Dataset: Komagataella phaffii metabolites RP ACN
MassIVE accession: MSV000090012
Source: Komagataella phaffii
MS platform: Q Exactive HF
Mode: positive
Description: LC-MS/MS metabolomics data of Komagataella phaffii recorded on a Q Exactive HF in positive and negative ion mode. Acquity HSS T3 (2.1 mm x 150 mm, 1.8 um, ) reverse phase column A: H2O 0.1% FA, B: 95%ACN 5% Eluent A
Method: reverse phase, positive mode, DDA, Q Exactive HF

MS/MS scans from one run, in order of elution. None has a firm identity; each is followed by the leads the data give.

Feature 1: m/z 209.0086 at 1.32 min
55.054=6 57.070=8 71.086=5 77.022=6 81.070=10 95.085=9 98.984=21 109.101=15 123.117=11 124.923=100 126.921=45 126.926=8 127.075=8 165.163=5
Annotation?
No confident match or formula.

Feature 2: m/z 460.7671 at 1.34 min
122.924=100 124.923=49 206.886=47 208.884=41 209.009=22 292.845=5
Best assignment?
Likely inorganic or metal-containing ion.

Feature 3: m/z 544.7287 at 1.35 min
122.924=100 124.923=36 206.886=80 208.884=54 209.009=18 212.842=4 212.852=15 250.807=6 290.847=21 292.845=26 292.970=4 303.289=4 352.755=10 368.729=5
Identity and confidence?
Likely inorganic or metal-containing ion.

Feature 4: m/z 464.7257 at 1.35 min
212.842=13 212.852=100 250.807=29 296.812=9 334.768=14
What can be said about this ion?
Likely inorganic or metal-containing ion.

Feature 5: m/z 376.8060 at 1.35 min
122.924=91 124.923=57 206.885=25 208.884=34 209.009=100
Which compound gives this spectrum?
Likely inorganic or metal-containing ion.

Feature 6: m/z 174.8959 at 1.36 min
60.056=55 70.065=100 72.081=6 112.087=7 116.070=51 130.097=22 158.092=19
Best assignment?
No annotation.

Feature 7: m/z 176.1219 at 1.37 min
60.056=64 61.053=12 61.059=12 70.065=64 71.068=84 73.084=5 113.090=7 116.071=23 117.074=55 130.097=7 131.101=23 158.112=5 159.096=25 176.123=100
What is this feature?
Composition C6H15N4O2+; not identified further. The selected precursor is its M+1 isotope peak.

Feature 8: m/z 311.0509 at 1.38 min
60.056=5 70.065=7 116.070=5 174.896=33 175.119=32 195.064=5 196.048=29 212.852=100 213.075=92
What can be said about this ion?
Precursor loses H3PO4 to 213.075. Fragments with one fitting formula: 70.065 C4H8N+.

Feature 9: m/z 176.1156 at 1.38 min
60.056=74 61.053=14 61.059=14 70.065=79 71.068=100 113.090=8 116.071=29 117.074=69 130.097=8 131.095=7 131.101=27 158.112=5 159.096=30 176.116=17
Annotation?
Fragments with one fitting formula: 130.097 C5H12N3O+, 116.071 C5H10NO2+, 70.065 C4H8N+. Possible markers: 70.065 (proline immonium).

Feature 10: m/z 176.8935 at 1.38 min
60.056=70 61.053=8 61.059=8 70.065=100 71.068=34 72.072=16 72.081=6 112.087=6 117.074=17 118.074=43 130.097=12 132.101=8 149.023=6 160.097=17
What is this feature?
No annotation.

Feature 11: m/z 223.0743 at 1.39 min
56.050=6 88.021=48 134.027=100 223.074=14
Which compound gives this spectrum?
[M+H]+ of C7H14N2O4S, probably Cystathionine, NC(CCSCC(N)C(=O)O)C(=O)O. Likely class: Carboxylic acids and derivatives.
Assigned peaks: 56.050 = C3H6N+ loss of C4H9NO4S; 88.021 = C3H6NS+ loss of C4H9NO4; 134.027 = C4H8NO2S+ loss of C3H7NO2; 223.074 = C7H15N2O4S+ precursor
Candidates for C7H14N2O4S [M+H]+, with the chance of each: 0.90 Cystathionine, NC(CCSCC(N)C(=O)O)C(=O)O; 0.10 other

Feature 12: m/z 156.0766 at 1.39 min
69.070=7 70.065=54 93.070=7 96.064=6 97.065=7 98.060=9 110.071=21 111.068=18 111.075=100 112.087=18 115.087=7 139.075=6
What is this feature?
Composition C6H10N3O2+; not identified further.

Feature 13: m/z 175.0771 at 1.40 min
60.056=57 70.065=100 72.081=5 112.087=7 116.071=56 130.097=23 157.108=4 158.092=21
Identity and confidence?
Fragments with one fitting formula: 130.097 C5H12N3O+, 112.087 C5H10N3+.

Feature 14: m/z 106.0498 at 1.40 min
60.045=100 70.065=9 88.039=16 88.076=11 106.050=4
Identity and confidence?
[M+H]+ of C3H7NO3, probably SERINE, NC(CO)C(=O)O. Likely class: Carboxylic acids and derivatives.
Assigned peaks: 60.045 = C2H6NO+ loss of CH2O2; 88.039 = C3H6NO2+ loss of H2O; 106.050 = C3H8NO3+ precursor
Candidates for C3H7NO3 [M+H]+, with the chance of each: 0.81 SERINE, NC(CO)C(=O)O; 0.19 other

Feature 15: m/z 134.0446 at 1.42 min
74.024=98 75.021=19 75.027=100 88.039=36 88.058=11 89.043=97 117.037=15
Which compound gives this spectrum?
Composition C4H8NO4+; not identified further. Much of the strong signal is not assigned to this ion.
